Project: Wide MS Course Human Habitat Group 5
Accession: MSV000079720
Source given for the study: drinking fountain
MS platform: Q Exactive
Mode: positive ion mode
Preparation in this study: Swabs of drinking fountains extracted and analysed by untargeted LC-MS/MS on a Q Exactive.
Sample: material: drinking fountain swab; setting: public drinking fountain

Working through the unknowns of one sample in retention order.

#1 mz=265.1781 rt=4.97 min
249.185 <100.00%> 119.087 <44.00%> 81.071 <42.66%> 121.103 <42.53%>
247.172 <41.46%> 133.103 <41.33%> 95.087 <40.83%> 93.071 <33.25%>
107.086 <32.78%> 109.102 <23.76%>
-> No annotation.

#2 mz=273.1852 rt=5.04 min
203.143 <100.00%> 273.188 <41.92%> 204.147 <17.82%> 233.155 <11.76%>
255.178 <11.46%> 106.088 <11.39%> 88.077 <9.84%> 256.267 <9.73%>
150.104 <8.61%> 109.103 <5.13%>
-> Ion formula probably C18H25O2+. (p = 0.65)

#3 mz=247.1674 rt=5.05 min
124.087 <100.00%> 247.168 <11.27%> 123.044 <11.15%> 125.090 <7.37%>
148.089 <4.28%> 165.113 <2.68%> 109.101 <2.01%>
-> Possibly a dimer of the ion at 124.087. Low-mass fragments fit 124.087 C6H10N3+, 123.044 C7H7O2+.

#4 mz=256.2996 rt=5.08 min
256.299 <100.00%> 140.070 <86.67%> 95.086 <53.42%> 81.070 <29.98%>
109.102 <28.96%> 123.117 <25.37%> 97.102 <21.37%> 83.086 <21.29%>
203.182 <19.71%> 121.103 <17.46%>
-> Ion C17H38N+, likely [M+NH4]+ of C17H34; structure open.

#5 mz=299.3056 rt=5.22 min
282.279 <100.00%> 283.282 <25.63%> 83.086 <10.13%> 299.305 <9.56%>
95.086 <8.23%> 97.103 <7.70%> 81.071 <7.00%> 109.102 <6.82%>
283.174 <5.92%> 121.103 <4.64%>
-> Composition C18H39N2O+; not identified further. Another ion of the same compound would help confirm this.

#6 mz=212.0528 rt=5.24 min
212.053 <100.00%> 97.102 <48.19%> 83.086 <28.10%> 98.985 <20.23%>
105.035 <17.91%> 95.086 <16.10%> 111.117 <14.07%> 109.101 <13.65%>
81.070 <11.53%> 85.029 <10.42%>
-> Low-mass fragments fit 85.029 C4H5O2+.

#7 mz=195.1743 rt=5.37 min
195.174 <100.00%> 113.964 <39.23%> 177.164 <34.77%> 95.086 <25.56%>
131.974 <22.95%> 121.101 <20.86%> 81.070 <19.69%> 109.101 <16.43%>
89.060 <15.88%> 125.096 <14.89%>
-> Neutral losses: H2O to 177.164. Composition C13H23O+; not identified further. (p = 1.00)

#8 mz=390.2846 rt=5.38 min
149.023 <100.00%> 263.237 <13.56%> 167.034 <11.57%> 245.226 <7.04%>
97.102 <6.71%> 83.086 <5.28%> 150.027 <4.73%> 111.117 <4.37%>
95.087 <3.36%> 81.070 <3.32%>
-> Low-mass fragments fit 97.102 C7H13+, 83.086 C6H11+.

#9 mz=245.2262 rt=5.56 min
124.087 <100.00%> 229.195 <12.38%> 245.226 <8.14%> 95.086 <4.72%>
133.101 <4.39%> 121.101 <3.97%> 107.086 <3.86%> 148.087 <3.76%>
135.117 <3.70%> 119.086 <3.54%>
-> Composition C18H29+; not identified further. Much of the strong signal is not assigned to this ion.

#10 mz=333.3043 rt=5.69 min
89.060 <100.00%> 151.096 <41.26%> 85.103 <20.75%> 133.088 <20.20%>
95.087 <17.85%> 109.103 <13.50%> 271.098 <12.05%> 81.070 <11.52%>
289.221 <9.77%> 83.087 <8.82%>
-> Low-mass fragments fit 89.060 C4H9O2+, 81.070 C6H9+.

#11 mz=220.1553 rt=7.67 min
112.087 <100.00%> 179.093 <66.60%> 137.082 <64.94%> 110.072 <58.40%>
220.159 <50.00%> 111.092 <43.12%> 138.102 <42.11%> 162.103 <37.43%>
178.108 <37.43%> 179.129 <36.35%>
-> Neutral losses: C3H6 to 178.108. Low-mass fragments fit 112.087 C5H10N3+, 111.092 C6H11N2+, 110.072 C5H8N3+.

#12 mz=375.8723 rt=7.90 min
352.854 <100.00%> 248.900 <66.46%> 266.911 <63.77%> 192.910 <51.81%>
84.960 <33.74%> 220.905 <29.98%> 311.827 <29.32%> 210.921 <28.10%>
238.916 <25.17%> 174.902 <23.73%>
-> Likely inorganic or metal-containing ion. (p = 0.80)
